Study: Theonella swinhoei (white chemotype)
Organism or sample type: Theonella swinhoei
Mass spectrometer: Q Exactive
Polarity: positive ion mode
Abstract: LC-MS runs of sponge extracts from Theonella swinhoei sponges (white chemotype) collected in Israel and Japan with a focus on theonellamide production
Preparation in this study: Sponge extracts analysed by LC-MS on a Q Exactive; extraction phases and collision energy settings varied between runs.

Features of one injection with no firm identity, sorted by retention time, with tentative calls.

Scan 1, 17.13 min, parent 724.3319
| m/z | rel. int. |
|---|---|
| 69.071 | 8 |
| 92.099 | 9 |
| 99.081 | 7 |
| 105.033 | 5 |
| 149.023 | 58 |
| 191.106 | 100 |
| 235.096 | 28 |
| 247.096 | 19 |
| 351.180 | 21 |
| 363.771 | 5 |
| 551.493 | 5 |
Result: Fragments with one fitting formula: 99.081 C6H11O+, 69.071 C5H9+. No formula scored well. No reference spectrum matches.

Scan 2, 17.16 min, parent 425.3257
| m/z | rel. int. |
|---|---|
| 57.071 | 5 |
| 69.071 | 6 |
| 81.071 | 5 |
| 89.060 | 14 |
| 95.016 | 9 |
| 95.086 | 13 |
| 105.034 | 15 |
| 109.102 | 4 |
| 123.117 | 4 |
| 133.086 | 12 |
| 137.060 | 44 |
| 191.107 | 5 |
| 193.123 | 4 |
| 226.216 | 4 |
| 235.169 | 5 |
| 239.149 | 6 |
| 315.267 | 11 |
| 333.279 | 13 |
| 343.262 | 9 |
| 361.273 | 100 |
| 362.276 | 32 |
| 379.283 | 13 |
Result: Fragments with one fitting formula: 95.086 C7H11+, 89.060 C4H9O2+, 81.071 C6H9+, 69.071 C5H9+, 57.071 C4H9+. No formula scored well. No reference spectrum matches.

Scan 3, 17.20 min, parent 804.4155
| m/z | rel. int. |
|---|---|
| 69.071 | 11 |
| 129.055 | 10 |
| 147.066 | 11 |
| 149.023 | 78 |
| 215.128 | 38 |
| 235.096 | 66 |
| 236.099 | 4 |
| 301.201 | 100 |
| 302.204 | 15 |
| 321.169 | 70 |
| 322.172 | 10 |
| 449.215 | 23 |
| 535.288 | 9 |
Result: Fragments with one fitting formula: 129.055 C6H9O3+, 69.071 C5H9+. No formula scored well. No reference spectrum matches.

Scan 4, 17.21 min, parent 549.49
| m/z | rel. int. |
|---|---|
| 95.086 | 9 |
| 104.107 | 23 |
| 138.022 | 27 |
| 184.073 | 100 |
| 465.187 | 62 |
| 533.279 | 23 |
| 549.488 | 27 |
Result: Fragments with one fitting formula: 104.107 C5H14NO+, 95.086 C7H11+. No formula scored well. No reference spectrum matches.

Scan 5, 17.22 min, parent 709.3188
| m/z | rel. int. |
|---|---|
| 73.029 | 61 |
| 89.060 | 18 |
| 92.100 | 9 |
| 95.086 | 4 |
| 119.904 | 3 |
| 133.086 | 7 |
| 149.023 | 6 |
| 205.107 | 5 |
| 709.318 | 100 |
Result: Fragments with one fitting formula: 95.086 C7H11+, 89.060 C4H9O2+, 73.029 C3H5O2+. No formula scored well. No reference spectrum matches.

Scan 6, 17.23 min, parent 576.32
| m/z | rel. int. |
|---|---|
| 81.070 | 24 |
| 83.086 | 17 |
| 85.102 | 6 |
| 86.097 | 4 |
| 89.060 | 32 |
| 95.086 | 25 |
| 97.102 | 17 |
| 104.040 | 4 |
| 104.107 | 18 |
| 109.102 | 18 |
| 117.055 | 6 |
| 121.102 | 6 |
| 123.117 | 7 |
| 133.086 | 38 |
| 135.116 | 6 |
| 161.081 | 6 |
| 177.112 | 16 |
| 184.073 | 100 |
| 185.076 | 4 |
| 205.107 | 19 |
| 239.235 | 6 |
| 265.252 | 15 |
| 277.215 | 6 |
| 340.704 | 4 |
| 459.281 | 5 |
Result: Fragments with one fitting formula: 123.117 C9H15+, 121.102 C9H13+, 117.055 C5H9O3+, 109.102 C8H13+, 104.107 C5H14NO+, 97.102 C7H13+, 95.086 C7H11+, 89.060 C4H9O2+, 85.102 C6H13+, 83.086 C6H11+, 81.070 C6H9+. No formula scored well. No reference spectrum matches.

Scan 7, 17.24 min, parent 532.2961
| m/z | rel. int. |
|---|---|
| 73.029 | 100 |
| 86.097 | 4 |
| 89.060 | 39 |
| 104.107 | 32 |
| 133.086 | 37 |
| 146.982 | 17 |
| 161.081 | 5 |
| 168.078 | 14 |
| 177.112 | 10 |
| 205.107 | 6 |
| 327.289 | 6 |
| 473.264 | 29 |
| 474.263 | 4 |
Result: Fragments with one fitting formula: 104.107 C5H14NO+, 89.060 C4H9O2+, 73.029 C3H5O2+. No formula scored well. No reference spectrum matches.

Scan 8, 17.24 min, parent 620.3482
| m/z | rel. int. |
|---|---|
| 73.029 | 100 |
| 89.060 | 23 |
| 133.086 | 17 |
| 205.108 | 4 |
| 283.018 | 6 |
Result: Fragments with one fitting formula: 133.086 C6H13O3+, 89.060 C4H9O2+, 73.029 C3H5O2+. No formula scored well. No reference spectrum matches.

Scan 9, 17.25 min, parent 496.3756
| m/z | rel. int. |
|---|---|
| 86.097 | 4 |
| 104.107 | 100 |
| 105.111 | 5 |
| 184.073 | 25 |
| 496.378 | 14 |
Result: Fragments with one fitting formula: 104.107 C5H14NO+. No formula scored well. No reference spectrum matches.

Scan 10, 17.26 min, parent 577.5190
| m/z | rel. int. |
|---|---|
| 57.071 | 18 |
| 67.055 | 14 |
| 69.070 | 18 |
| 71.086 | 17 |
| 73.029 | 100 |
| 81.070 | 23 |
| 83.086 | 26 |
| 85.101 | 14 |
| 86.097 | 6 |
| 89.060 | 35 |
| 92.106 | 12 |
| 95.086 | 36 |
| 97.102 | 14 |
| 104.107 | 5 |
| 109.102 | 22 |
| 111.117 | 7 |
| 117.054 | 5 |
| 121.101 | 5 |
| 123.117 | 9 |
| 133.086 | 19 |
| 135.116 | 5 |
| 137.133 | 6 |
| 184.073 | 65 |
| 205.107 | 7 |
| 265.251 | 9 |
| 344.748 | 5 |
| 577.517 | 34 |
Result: Fragments with one fitting formula: 137.133 C10H17+, 123.117 C9H15+, 111.117 C8H15+, 109.102 C8H13+, 97.102 C7H13+, 95.086 C7H11+, 89.060 C4H9O2+, 86.097 C5H12N+, 85.101 C6H13+, 83.086 C6H11+, 81.070 C6H9+, 73.029 C3H5O2+, 71.086 C5H11+, 69.070 C5H9+, 67.055 C5H7+, 57.071 C4H9+. No formula scored well. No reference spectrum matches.

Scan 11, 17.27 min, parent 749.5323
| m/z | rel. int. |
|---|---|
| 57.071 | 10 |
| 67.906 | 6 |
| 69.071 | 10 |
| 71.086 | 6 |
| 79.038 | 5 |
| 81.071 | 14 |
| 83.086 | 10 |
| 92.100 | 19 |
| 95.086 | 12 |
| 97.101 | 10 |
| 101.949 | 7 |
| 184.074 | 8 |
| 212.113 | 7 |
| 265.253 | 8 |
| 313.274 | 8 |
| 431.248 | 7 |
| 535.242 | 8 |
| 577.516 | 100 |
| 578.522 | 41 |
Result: Fragments with one fitting formula: 97.101 C7H13+, 95.086 C7H11+, 83.086 C6H11+, 81.071 C6H9+, 71.086 C5H11+, 69.071 C5H9+, 57.071 C4H9+. No formula scored well. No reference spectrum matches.

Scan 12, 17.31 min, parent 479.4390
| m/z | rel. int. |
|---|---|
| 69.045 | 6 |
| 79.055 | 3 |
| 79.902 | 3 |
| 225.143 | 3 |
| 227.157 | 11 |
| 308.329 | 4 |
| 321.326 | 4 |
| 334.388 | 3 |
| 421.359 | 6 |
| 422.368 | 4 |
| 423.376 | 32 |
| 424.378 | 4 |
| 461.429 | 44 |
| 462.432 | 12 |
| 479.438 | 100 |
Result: Fragments with one fitting formula: 69.045 C3H5N2+. No formula scored well. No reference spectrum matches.

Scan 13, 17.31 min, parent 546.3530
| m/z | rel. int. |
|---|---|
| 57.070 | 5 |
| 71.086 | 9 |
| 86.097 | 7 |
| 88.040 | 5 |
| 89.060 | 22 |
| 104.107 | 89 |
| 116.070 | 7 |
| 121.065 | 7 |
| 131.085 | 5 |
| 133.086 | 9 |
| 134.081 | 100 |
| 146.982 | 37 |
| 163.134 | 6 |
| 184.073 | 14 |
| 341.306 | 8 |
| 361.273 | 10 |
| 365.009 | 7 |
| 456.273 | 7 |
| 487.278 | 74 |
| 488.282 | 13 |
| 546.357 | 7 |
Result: Fragments with one fitting formula: 134.081 C5H12NO3+, 133.086 C6H13O3+, 131.085 C10H11+, 116.070 C5H10NO2+, 104.107 C5H14NO+, 89.060 C4H9O2+, 86.097 C5H12N+, 71.086 C5H11+, 57.070 C4H9+. No formula scored well. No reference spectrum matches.

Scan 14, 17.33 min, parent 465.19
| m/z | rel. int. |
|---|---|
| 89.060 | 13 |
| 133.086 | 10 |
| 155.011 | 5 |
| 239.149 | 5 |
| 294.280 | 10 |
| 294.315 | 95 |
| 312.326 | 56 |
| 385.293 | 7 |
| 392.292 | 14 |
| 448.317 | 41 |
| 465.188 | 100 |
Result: Fragments with one fitting formula: 133.086 C6H13O3+, 89.060 C4H9O2+. No formula scored well. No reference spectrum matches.

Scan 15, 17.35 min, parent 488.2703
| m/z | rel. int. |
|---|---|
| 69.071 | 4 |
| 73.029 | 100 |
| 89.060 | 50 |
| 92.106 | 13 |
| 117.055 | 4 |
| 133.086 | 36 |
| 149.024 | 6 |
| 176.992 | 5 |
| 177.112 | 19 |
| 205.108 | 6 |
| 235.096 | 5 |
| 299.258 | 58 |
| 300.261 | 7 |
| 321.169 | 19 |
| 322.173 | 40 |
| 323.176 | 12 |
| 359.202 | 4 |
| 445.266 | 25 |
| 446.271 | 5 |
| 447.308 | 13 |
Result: Fragments with one fitting formula: 89.060 C4H9O2+, 73.029 C3H5O2+. No formula scored well. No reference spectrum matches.

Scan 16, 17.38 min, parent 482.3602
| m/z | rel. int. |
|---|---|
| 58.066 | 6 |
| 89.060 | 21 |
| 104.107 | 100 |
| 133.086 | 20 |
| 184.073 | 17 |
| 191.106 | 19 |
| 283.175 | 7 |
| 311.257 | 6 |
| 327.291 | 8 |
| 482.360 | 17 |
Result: Fragments with one fitting formula: 104.107 C5H14NO+, 89.060 C4H9O2+, 58.066 C3H8N+. No formula scored well. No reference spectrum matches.

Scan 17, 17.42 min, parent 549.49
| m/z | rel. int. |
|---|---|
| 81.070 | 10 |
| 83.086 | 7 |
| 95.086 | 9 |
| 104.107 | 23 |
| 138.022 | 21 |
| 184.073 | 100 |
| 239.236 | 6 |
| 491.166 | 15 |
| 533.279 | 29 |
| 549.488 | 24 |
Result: Fragments with one fitting formula: 104.107 C5H14NO+, 95.086 C7H11+, 83.086 C6H11+, 81.070 C6H9+. No formula scored well. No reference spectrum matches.

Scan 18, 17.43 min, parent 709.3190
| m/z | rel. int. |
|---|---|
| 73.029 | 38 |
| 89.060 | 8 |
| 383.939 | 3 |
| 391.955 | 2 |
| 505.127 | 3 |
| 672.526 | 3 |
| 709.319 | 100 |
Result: Fragments with one fitting formula: 89.060 C4H9O2+, 73.029 C3H5O2+. No formula scored well. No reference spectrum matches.

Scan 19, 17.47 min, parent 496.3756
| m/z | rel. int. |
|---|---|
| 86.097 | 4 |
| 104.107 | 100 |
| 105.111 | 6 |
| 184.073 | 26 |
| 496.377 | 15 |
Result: Fragments with one fitting formula: 104.107 C5H14NO+. No formula scored well. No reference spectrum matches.
